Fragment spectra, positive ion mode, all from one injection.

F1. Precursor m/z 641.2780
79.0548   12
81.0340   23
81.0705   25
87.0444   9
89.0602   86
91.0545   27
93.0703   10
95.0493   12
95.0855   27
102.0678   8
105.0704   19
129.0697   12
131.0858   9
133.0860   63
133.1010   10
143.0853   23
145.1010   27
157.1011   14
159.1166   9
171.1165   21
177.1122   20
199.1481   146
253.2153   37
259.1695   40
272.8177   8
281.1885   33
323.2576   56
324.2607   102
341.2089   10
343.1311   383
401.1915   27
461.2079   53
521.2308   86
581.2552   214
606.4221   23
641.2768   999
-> Low-mass fragments fit 145.1010 C11H13+, 95.0855 C7H11+, 91.0545 C7H7+, 89.0602 C4H9O2+, 81.0705 C6H9+. Commonly read as 89.0602 (polyethylene glycol unit), though other structures fit. Formula: undetermined. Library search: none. Retention 6.0 min.

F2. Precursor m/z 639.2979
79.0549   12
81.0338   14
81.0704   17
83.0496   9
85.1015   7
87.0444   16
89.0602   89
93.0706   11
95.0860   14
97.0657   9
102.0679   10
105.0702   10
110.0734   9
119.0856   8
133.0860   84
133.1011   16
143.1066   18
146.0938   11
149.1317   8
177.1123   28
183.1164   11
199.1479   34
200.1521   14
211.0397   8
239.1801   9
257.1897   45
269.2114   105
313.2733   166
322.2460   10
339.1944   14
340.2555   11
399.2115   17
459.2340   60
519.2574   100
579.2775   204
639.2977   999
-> Low-mass fragments fit 143.1066 C8H15O2+, 89.0602 C4H9O2+, 87.0444 C4H7O2+, 81.0704 C6H9+, 81.0338 C5H5O+. Commonly read as 89.0602 (polyethylene glycol unit), though other structures fit. Formula: undetermined. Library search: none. Retention 6.0 min.

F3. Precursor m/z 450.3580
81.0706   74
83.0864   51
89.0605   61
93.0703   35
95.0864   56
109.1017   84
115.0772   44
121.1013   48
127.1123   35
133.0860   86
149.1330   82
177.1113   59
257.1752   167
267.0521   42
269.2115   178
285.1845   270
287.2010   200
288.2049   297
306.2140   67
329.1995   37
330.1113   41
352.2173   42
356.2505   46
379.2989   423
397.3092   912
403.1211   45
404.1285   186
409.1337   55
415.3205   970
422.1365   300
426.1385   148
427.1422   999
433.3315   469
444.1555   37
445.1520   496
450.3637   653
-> Low-mass fragments fit 149.1330 C11H17+, 109.1017 C8H13+, 89.0605 C4H9O2+, 81.0706 C6H9+. Formula: undetermined. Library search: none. Retention 6.0 min.

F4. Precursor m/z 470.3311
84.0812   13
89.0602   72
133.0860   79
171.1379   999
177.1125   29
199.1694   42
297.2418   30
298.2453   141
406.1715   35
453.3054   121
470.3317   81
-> Low-mass fragments fit 89.0602 C4H9O2+. Formula: undetermined. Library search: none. Retention 6.0 min.

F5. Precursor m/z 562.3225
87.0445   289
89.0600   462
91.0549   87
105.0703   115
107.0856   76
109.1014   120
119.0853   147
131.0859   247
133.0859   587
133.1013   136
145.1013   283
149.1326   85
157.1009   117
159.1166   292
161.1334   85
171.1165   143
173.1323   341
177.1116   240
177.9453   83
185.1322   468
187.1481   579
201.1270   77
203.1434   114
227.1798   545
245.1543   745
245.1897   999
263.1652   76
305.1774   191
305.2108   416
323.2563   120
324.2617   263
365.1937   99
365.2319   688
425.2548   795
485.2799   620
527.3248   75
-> Low-mass fragments fit 173.1323 C13H17+, 159.1166 C12H15+, 145.1013 C11H13+, 89.0600 C4H9O2+, 87.0445 C4H7O2+. Commonly read as 89.0600 (polyethylene glycol unit), though other structures fit. Formula: undetermined. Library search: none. Retention 6.1 min.

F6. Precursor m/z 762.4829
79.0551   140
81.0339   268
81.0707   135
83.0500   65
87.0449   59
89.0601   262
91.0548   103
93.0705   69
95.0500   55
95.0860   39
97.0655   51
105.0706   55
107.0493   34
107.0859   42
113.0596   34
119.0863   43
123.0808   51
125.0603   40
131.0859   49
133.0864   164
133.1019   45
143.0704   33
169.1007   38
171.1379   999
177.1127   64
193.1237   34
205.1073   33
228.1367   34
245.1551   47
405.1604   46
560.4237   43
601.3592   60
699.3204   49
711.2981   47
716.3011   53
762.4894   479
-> Low-mass fragments fit 105.0706 C8H9+, 93.0705 C7H9+, 91.0548 C7H7+, 89.0601 C4H9O2+, 81.0339 C5H5O+. Commonly read as 89.0601 (polyethylene glycol unit), though other structures fit. Formula: undetermined. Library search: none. Retention 6.1 min.

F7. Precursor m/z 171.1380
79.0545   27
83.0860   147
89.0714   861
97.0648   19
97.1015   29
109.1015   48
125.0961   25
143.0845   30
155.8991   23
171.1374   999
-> Low-mass fragments fit 109.1015 C8H13+, 83.0860 C6H11+. Formula: undetermined. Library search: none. Retention 6.1 min.

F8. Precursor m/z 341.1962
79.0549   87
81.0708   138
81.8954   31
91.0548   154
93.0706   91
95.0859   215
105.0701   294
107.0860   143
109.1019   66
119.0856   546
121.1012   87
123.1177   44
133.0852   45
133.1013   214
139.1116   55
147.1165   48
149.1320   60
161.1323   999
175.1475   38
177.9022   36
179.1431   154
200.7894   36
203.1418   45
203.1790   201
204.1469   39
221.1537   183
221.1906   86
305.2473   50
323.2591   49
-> Low-mass fragments fit 161.1323 C12H17+, 119.0856 C9H11+, 105.0701 C8H9+, 95.0859 C7H11+, 91.0548 C7H7+. Commonly read as 91.0548 (benzyl or tropylium), though other structures fit. Formula: undetermined. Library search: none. Retention 6.1 min.

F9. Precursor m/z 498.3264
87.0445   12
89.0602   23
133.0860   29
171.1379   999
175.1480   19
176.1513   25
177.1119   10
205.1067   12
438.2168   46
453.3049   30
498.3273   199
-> Formula: undetermined. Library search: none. Retention 6.1 min.

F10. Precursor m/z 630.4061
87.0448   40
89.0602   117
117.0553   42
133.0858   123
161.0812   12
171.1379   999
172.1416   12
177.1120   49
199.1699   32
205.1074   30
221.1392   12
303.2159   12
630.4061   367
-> Low-mass fragments fit 171.1379 C10H19O2+, 89.0602 C4H9O2+. Formula: undetermined. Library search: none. Retention 6.1 min.

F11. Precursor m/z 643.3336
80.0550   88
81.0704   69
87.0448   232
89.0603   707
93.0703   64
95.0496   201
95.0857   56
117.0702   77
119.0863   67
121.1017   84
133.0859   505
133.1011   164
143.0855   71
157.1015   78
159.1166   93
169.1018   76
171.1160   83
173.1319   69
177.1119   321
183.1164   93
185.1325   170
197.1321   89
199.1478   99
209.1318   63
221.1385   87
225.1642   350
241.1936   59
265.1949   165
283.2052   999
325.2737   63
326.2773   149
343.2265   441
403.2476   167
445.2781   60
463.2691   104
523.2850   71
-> Low-mass fragments fit 159.1166 C12H15+, 121.1017 C9H13+, 95.0496 C6H7O+, 89.0603 C4H9O2+, 87.0448 C4H7O2+. Commonly read as 89.0603 (polyethylene glycol unit), though other structures fit. Formula: undetermined. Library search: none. Retention 6.2 min.

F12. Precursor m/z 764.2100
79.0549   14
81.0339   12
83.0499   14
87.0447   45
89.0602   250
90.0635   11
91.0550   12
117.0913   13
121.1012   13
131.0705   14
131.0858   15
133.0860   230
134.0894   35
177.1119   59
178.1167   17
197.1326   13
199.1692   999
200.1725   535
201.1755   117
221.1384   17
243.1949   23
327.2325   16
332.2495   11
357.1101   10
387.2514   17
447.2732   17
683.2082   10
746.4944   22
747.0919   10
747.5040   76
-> Low-mass fragments fit 89.0602 C4H9O2+. Commonly read as 89.0602 (polyethylene glycol unit), though other structures fit. Formula: undetermined. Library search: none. Retention 6.3 min.

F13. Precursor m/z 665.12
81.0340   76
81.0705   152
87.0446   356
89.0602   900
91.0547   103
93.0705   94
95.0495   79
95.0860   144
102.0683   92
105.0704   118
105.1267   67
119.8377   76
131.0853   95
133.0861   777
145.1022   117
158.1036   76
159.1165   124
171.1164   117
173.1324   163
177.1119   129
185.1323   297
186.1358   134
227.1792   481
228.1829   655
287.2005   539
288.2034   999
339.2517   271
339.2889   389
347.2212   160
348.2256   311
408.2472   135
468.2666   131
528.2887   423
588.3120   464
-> Low-mass fragments fit 173.1324 C13H17+, 95.0860 C7H11+, 89.0602 C4H9O2+, 87.0446 C4H7O2+, 81.0705 C6H9+. Commonly read as 89.0602 (polyethylene glycol unit), though other structures fit. Formula: undetermined. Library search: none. Retention 6.3 min.

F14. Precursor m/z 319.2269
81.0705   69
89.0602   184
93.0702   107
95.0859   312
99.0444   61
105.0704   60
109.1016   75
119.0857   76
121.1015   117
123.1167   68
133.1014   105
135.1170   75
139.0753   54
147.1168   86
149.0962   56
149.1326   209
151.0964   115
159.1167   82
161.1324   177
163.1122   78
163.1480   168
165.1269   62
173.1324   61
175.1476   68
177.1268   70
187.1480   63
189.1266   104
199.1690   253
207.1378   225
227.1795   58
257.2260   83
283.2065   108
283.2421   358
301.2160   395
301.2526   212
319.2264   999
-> Low-mass fragments fit 163.1480 C12H19+, 161.1324 C12H17+, 149.1326 C11H17+, 95.0859 C7H11+, 89.0602 C4H9O2+. Commonly read as 89.0602 (polyethylene glycol unit), though other structures fit. Formula: undetermined. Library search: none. Retention 6.4 min.

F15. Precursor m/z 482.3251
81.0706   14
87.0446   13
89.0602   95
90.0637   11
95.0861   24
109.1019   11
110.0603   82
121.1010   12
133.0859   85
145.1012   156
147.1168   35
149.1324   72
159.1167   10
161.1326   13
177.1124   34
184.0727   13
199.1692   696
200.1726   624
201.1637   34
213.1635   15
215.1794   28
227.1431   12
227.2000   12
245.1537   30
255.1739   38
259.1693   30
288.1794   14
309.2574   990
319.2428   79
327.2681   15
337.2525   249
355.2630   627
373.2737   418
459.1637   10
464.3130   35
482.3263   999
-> Low-mass fragments fit 149.1324 C11H17+, 145.1012 C11H13+, 110.0603 C6H8NO+, 89.0602 C4H9O2+. Formula: undetermined. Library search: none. Retention 6.5 min.

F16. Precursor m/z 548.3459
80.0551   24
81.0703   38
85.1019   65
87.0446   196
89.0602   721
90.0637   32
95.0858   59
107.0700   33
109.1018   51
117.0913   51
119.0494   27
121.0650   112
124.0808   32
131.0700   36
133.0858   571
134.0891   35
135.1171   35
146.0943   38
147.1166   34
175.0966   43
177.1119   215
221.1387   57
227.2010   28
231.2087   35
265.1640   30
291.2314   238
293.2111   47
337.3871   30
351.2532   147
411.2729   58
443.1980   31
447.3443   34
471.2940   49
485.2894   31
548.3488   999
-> Low-mass fragments fit 121.0650 C8H9O+, 95.0858 C7H11+, 89.0602 C4H9O2+, 87.0446 C4H7O2+, 85.1019 C6H13+. Commonly read as 89.0602 (polyethylene glycol unit), though other structures fit. Formula: undetermined. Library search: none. Retention 6.6 min.

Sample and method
Organism: Homo sapiens
Acquired on: Q Exactive
Material: feces
Method: Q Exactive
Project: AMG SeedGrant
Keywords: fecal, American gut, uk gut
